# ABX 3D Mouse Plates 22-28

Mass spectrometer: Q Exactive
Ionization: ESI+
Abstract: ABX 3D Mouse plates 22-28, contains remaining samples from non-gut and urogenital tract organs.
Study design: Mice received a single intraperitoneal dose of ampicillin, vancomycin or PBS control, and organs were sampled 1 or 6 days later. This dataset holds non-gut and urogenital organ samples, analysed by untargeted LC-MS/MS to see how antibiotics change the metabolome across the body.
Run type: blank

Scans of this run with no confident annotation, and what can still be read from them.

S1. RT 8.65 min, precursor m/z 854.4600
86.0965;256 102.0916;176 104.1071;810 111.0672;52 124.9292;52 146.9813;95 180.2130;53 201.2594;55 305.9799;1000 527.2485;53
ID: Formula: undetermined. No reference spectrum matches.

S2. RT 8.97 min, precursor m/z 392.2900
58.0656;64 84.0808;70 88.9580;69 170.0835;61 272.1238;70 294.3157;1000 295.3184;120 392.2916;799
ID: Formula: undetermined. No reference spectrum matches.

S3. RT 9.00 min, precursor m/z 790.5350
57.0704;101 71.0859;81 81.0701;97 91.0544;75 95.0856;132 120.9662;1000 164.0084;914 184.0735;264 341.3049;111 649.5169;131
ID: Losses from the precursor: C2H8NO4P to 649.5169. Assigned ions: 341.3049 C21H41O3+, 164.0084 C2H8NNaO4P+, 95.0856 C7H11+, 81.0701 C6H9+, 71.0859 C5H11+, 57.0704 C4H9+. Best ion formula, uncertain: C43H78NNaO8P+. Class: Glycerophospholipids.

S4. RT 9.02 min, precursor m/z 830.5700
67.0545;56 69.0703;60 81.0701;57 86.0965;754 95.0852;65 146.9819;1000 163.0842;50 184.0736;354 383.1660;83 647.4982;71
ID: Peaks explained: 146.9819 C2H5NaO4P+, 95.0852 C7H11+, 86.0965 C5H12N+, 81.0701 C6H9+, 69.0703 C5H9+, 67.0545 C5H7+. C46H82NNaO8P+; most likely C46H82NO8P as [M+Na]+. No structure assigned.

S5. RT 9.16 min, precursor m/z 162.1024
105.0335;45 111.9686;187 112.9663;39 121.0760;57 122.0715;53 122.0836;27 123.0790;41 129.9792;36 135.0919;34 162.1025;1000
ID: Losses from the precursor: HCN to 135.0919. Fragment formulas: 135.0919 C8H11N2+, 122.0715 C6H8N3+, 121.0760 C7H9N2+. The ion is C9H12N3+.

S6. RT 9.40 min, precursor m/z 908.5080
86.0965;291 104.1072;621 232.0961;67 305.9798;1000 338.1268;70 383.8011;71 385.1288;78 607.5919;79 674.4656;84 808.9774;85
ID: Formula: undetermined. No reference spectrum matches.

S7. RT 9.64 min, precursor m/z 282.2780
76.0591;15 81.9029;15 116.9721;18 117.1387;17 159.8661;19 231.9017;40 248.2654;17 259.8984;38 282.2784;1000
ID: Best ion formula, uncertain: C18H36NO+. This scan alone may not settle the call.

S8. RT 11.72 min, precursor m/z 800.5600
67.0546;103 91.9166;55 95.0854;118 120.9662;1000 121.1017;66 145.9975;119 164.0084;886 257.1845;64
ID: Best ion formula, uncertain: C45H80NNaO7P+. This ion alone may not settle the call.

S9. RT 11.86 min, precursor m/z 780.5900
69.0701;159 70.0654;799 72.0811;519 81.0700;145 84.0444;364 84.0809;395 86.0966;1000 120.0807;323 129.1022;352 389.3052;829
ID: Fragment formulas: 389.3052 C25H41O3+, 86.0966 C5H12N+, 84.0809 C5H10N+, 84.0444 C4H6NO+, 72.0811 C4H10N+, 70.0654 C4H8N+. Best ion formula, uncertain: C45H83NO7P+. Class: Glycerophospholipids.

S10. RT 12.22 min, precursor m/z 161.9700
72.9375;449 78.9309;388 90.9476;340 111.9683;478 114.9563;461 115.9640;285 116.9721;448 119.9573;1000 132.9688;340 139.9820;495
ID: Reads as inorganic or metal-containing ion.

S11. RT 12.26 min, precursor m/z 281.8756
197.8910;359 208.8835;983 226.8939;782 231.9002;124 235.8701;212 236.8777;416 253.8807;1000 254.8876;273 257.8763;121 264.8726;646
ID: Reads as inorganic or metal-containing ion.

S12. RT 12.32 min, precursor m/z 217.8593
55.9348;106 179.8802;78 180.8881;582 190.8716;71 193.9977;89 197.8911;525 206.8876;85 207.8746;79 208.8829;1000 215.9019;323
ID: Reads as inorganic or metal-containing ion.
